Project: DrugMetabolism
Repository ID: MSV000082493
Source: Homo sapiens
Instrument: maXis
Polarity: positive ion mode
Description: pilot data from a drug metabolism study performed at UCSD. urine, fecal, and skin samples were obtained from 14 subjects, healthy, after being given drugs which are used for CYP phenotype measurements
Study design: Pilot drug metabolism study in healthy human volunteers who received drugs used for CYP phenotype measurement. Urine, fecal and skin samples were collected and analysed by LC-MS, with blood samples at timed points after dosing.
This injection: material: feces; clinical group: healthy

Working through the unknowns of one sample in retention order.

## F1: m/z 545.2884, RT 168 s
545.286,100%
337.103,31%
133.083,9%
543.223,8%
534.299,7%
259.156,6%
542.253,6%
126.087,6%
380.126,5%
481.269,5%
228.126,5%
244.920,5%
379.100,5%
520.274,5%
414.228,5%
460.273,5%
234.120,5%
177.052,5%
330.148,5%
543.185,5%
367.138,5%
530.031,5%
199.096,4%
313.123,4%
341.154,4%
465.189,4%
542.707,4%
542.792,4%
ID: Neutral losses: CH2O2 + H2O to 481.269.

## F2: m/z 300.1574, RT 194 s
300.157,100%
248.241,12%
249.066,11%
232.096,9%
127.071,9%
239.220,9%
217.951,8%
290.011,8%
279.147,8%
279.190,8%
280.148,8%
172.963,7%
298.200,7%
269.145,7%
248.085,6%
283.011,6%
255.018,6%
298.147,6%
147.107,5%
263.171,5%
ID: Ion formula C16H23NNaO3+; adduct and structure open. Another ion of the same compound would help confirm this.

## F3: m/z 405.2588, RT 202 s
387.254,100% (C24H35O4+ loss of H2O)
369.243,94% (C24H33O3+ loss of 2 H2O)
351.234,84% (C24H31O2+ loss of 3 H2O)
352.231,30%
323.238,27% (C23H31O+ loss of CH6O4)
333.224,20%
305.224,19% (C23H29+)
189.108,18%
388.250,16%
243.135,15% (C16H19O2+)
370.250,15%
217.147,14%
371.260,12%
405.260,12% (C24H37O5+ precursor)
324.242,12%
325.170,12%
333.178,10%
263.189,10%
273.179,9%
249.166,8% (C12H25O5+)
342.234,8%
126.086,8%
394.774,8%
339.197,8% (C22H27O3+ loss of C2H10O2)
277.198,8% (C14H29O5+)
364.696,8%
269.162,7%
178.989,7%
ID: Ion formula C24H37O5+; adduct and structure open. A better scan would help confirm this.

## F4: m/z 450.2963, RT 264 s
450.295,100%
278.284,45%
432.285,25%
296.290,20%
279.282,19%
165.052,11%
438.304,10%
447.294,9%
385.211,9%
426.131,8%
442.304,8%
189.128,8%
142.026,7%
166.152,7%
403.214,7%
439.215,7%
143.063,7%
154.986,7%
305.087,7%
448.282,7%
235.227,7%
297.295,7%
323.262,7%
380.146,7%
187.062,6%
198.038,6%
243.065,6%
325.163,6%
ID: Best ion formula, uncertain: C22H45NO6P+. A better scan would help confirm this.

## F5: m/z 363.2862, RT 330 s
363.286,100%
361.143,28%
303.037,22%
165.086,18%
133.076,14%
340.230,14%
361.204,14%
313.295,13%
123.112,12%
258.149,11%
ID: Best ion formula, uncertain: C21H40NaO3+. Another ion of the same compound would help confirm this.

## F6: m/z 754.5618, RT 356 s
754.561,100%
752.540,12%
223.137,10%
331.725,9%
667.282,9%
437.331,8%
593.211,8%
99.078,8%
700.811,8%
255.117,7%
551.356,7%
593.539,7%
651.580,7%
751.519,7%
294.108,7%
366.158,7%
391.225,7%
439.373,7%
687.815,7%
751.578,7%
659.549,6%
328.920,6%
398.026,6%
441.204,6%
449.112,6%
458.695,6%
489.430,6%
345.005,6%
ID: Best ion formula, uncertain: C44H77NNaO7+. Another ion of the same compound would help confirm this.

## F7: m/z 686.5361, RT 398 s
686.530,100% (C42H72NO6+ precursor)
430.296,67% (C26H40NO4+)
233.172,63% (C12H25O4+)
175.130,57% (C9H19O3+)
431.304,44%
355.271,28%
309.255,27% (C23H33+)
412.284,25% (C26H38NO3+)
215.163,21% (C12H23O3+)
166.128,20%
195.144,18%
99.077,17%
431.273,17% (C26H39O5+)
117.040,14%
157.120,13% (C9H17O2+)
337.253,13% (C24H33O+)
148.033,12%
117.088,12%
311.240,11%
354.907,11%
599.445,11%
406.291,10% (C24H40NO4+)
318.188,10% (C15H28NO6+)
76.037,10% (C2H6NO2+)
108.079,10% (C7H10N+)
88.042,9%
87.034,9%
243.183,9%
ID: Best ion formula, uncertain: C42H72NO6+.
